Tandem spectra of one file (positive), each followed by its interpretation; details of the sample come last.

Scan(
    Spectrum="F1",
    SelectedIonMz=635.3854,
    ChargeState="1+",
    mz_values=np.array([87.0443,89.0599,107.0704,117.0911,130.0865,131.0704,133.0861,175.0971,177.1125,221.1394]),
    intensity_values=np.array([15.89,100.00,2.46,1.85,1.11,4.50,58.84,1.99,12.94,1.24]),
    ann=["C4H7O2+","C4H9O2+ (*CCOCCO)","","","","C6H11O3+","C6H13O3+ (*CCOCCOCCO)","","C8H17O4+ (*CCOCCOCCOCCO)",""]
)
[M+H]+ of C28H58O15, probably HO-PEG14-OH, OCCOCCOCCOCCOCCOCCOCCOCCOCCOCCOCCOCCOCCOCCO. Likely class: Organooxygen compounds. Eluted at 285 s.
Ranked candidates for C28H58O15 [M+H]+: HO-PEG14-OH, OCCOCCOCCOCCOCCOCCOCCOCCOCCOCCOCCOCCOCCOCCO 83% | something else 17%

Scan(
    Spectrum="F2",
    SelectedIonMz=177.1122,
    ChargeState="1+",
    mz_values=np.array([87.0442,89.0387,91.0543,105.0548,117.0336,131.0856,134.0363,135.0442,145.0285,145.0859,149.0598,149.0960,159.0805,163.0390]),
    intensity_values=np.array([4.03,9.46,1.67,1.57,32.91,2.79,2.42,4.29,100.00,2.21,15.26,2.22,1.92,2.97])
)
Ion C8H17O4+, likely [M+H]+ of C8H16O4; structure open. Some main peaks are unassigned, so the spectrum may be mixed. Eluted at 285 s.

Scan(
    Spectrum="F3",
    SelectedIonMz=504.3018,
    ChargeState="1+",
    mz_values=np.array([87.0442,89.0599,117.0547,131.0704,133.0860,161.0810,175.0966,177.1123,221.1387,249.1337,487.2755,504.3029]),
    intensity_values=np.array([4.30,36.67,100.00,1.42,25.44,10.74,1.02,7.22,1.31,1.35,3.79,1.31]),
    ann=["C4H7O2+","C4H9O2+ (*CCOCCO)","C5H9O3+","","C6H13O3+ (*CCOCCOCCO)","C7H13O4+","","C8H17O4+ (*CCOCCOCCOCCO)","","","","C21H46NO12+ (precursor)"]
)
[M+NH4]+ of C21H42O12, probably COC(=O)COCCOCCOCCOCCOCCOCCOCCOCCOCCO. Likely class: Carboxylic acids and derivatives. Eluted at 286 s.
Ranked candidates for C21H42O12 [M+NH4]+: COC(=O)COCCOCCOCCOCCOCCOCCOCCOCCOCCO 79% | something else 21%

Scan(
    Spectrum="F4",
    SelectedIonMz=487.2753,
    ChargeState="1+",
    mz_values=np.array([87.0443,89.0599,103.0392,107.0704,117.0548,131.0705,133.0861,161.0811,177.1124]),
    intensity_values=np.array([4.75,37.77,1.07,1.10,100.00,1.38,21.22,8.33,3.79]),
    ann=["C4H7O2+","C4H9O2+","","","C5H9O3+","","C6H13O3+","C7H13O4+",""]
)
[M+H]+ of C21H42O12; best candidate, uncertain: COC(=O)COCCOCCOCCOCCOCCOCCOCCOCCOCCO. Likely class: Carboxylic acids and derivatives. Eluted at 286 s.
Ranked candidates for C21H42O12 [M+H]+: COC(=O)COCCOCCOCCOCCOCCOCCOCCOCCOCCO 63% | O=C(O)CCOCCOCCOCCOCCOCCOCCOCCOCCOCCO 7% | something else 30%

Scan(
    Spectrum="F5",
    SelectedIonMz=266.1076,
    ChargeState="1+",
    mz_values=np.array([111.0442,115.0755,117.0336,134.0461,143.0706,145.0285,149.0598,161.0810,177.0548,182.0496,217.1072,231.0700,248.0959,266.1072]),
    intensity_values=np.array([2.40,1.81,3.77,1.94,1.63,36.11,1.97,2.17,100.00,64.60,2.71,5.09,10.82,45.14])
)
Likely calcium adduct ion: CaC9H23N2O2Cl+. Eluted at 286 s.

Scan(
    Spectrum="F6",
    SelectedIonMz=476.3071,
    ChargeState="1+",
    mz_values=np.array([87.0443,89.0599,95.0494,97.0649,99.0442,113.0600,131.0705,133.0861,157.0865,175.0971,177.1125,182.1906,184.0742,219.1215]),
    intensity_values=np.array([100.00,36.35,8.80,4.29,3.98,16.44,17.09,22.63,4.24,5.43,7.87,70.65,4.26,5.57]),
    ann=["C4H7O2+","C4H9O2+","C6H7O+","C6H9O+","","C6H9O2+","C6H11O3+","C6H13O3+","C8H13O3+","C8H15O4+","C8H17O4+","C12H24N+","",""]
)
Tentative composition C20H46NO11+. Likely class: Organooxygen compounds. Eluted at 287 s.

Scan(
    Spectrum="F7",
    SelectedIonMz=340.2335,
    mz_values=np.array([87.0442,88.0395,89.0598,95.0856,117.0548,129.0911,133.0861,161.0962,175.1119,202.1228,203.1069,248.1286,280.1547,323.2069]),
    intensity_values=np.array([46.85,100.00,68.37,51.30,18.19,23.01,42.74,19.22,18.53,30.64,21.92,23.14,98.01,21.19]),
    ann=["C4H7O2+","C3H6NO2+","C4H9O2+","C7H11+","C5H9O3+","C7H13O2+","C6H13O3+","C11H13O+","C12H15O+","","","","","C15H31O7+"]
)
Tentative composition C15H34NO7+. Eluted at 288 s.

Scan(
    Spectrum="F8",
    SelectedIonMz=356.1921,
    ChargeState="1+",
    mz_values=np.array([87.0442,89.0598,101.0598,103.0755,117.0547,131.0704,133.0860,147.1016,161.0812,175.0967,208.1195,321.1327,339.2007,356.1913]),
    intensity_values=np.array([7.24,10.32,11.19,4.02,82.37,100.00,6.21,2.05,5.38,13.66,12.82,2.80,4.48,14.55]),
    ann=["C4H7O2+","C4H9O2+","C5H9O2+","C5H11O2+","C5H9O3+","C6H11O3+","C6H13O3+","","C7H13O4+","C8H15O4+","","","","C14H30NO9+ (precursor)"]
)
Tentatively COC(=O)COCCOCCOCCOCCOCC(=O)OC or a related isomer (C14H26O9, [M+NH4]+). This scan alone may not settle the call. Eluted at 289 s.
Ranked candidates for C14H26O9 [M+NH4]+: COC(=O)COCCOCCOCCOCCOCC(=O)OC 7% | O=C(O)CCOCCOCCOCCOCCOCCC(=O)O 4% | something else 89%

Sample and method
Source given for the study: environmental samples
Mass spectrometer: Q Exactive
Study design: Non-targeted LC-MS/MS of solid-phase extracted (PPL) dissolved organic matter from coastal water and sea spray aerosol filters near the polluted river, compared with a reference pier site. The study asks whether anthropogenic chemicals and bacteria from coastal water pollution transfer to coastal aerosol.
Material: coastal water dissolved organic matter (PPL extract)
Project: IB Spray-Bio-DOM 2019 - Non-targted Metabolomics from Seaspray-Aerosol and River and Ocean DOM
